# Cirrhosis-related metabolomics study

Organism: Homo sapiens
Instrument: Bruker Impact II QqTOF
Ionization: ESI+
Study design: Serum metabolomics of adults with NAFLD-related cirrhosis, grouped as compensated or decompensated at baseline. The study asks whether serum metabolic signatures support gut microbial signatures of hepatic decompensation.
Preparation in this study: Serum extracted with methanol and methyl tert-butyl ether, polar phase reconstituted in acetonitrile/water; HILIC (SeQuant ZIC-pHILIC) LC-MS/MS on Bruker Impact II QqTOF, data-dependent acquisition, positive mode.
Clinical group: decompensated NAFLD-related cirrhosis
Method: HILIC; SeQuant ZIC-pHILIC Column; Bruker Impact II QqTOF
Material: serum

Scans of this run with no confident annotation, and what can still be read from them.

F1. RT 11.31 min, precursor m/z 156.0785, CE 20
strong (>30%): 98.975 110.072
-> The ion is C6H10N3O2+. A better scan would help confirm this. Much of the strong signal is not assigned to this ion.

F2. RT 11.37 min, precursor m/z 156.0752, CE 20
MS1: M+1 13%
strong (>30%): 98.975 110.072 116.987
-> Likely histidine, NC(Cc1c[nH]cn1)C(=O)O (C6H9N3O2, [M+H]+).
Ranked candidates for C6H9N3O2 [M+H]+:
histidine, NC(Cc1c[nH]cn1)C(=O)O: 74%
not listed: 26%

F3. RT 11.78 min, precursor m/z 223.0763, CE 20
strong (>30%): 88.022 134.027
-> Assigned ions: 134.027 C4H8NO2S+, 88.022 C3H6NS+. Likely Cystathionine, NC(CCSCC(N)C(=O)O)C(=O)O (C7H14N2O4S, [M+H]+).
Ranked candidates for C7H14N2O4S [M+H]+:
Cystathionine, NC(CCSCC(N)C(=O)O)C(=O)O: 90%
not listed: 10%

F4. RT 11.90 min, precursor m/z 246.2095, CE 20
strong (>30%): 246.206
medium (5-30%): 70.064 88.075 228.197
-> Main product ions: 228.197 C13H26NO2+, 88.075 C4H10NO+, 70.064 C4H8N+. Likely formula C13H27NO3 ([M+H]+, ion C13H28NO3+).

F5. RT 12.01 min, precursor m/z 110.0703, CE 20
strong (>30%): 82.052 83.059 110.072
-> Likely formula C5H7N3 ([M+H]+, ion C5H8N3+). A better scan would help confirm this.

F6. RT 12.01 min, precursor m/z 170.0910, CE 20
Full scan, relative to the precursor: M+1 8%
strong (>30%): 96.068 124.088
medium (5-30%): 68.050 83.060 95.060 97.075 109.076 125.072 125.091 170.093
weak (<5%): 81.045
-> Fragments: 124.088 C6H10N3+, 109.076 C6H9N2+, 83.060 C4H7N2+. [M+H]+ of C7H11N3O2; best candidate, uncertain: 3-methylhistidine, Cn1cncc1CC(N)C(=O)O. Likely class: Carboxylic acids and derivatives.
Ranked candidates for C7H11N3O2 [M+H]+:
3-methylhistidine, Cn1cncc1CC(N)C(=O)O: 59%
1-Methyl-L-histidine, Cn1cnc(CC(N)C(=O)O)c1: 19%
not listed: 22%

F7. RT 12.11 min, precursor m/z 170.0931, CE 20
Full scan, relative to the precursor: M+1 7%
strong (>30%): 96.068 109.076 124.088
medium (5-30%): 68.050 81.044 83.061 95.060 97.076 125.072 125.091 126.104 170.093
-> [M+H]+ of C7H11N3O2; best candidate, uncertain: 3-methylhistidine, Cn1cncc1CC(N)C(=O)O. Likely class: Carboxylic acids and derivatives.
Ranked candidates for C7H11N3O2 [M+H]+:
3-methylhistidine, Cn1cncc1CC(N)C(=O)O: 59%
1-Methyl-L-histidine, Cn1cnc(CC(N)C(=O)O)c1: 19%
not listed: 22%

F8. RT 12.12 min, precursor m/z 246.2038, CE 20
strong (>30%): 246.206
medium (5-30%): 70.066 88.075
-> The ion is C13H28NO3+. A better scan would help confirm this.

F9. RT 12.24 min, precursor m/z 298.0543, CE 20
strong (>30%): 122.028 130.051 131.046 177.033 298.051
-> Fragment formulas: 177.033 C5H9N2O3S+, 130.051 C5H8NO3+, 122.028 C3H8NO2S+. [M+H]+ of C8H15N3O5S2; probably Cystinylglycine, NC(CSSCC(N)C(=O)NCC(=O)O)C(=O)O or a near isomer.
Ranked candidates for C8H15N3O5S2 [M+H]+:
Cystinylglycine, NC(CSSCC(N)C(=O)NCC(=O)O)C(=O)O: 81%
NCC(=O)NC(CSSCC(N)C(=O)O)C(=O)O: 9%
not listed: 10%

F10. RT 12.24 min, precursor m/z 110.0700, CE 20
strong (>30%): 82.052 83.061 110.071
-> Likely formula C5H7N3 ([M+H]+, ion C5H8N3+). A better scan would help confirm this.

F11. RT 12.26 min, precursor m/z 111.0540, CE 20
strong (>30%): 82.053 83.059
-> Likely Imidazole-4-acetaldehyde, O=CCc1c[nH]cn1 (C5H6N2O, [M+H]+).
Ranked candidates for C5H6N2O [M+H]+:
Imidazole-4-acetaldehyde, O=CCc1c[nH]cn1: 82%
not listed: 18%

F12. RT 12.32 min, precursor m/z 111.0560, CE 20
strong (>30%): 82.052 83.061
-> Likely Imidazole-4-acetaldehyde, O=CCc1c[nH]cn1 (C5H6N2O, [M+H]+). Likely class: Azoles.
Ranked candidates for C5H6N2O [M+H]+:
Imidazole-4-acetaldehyde, O=CCc1c[nH]cn1: 74%
not listed: 26%

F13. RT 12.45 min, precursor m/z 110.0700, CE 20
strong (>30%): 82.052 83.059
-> Likely formula C5H7N3 ([M+H]+, ion C5H8N3+). A better scan would help confirm this.

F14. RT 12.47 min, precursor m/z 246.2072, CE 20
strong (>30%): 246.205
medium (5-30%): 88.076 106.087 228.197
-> Peaks explained: 228.197 C13H26NO2+, 106.087 C4H12NO2+. Likely formula C13H27NO3 ([M+H]+, ion C13H28NO3+).

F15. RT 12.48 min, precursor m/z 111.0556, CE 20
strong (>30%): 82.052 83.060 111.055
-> Likely Imidazole-4-acetaldehyde, O=CCc1c[nH]cn1 (C5H6N2O, [M+H]+). Likely class: Azoles.
Ranked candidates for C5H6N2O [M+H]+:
Imidazole-4-acetaldehyde, O=CCc1c[nH]cn1: 74%
not listed: 26%
